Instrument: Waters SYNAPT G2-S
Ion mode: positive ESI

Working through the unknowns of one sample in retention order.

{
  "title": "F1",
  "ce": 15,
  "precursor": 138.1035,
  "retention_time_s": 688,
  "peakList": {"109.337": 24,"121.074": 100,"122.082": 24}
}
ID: Composition C7H12N3+; not identified further. This scan alone may not settle the call. The spectrum may be mixed.

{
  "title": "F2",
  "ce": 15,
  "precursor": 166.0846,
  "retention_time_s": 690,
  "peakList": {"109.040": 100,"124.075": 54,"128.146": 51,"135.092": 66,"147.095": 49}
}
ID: Ion formula probably C7H13NNaO2+. Another ion of the same compound would help confirm this. Some main peaks are unassigned, so the spectrum may be mixed. The spectrum may be mixed.

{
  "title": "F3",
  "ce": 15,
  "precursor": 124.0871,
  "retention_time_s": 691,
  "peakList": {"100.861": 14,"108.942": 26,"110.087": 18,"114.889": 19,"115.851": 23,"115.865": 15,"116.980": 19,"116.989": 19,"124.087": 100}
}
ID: Ion formula probably C6H10N3+. This scan alone may not settle the call. Some main peaks are unassigned, so the spectrum may be mixed.

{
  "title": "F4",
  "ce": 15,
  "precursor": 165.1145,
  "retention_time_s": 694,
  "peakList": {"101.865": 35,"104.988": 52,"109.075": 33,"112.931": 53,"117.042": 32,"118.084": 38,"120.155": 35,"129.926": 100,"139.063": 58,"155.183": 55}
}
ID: Ion formula probably C8H13N4+. This scan alone may not settle the call. Some main peaks are unassigned, so the spectrum may be mixed. The spectrum may be mixed.

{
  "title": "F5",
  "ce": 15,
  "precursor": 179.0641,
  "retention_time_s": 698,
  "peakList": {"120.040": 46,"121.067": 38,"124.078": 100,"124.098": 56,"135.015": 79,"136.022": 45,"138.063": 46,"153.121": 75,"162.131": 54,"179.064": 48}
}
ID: Composition C9H11N2S+; not identified further. This scan alone may not settle the call. Some main peaks are unassigned, so the spectrum may be mixed. The spectrum may be mixed.

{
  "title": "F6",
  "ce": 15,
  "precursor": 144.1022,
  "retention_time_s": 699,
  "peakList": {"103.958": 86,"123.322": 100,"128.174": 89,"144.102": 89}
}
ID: Ion formula probably C7H14NO2+. This scan alone may not settle the call. Some main peaks are unassigned, so the spectrum may be mixed.

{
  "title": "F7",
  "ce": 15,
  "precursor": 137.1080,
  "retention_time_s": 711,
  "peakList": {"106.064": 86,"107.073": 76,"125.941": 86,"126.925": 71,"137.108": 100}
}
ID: C8H13N2+; most likely C8H12N2 as [M+H]+. No structure assigned. Estimated probability 0.76. The spectrum may be mixed.
Candidates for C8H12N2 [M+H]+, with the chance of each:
  betahistine, CNCCc1ccccn1, p=0.34
  not listed, p=0.66
Annotated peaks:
  137.108: C8H13N2+ (precursor)
  106.064: C7H8N+ (loss of CH5N)

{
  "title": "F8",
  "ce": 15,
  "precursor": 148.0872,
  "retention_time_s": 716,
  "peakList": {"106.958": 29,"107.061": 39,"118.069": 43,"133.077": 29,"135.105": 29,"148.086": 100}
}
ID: Ion formula probably C8H10N3+. The spectrum may be mixed.
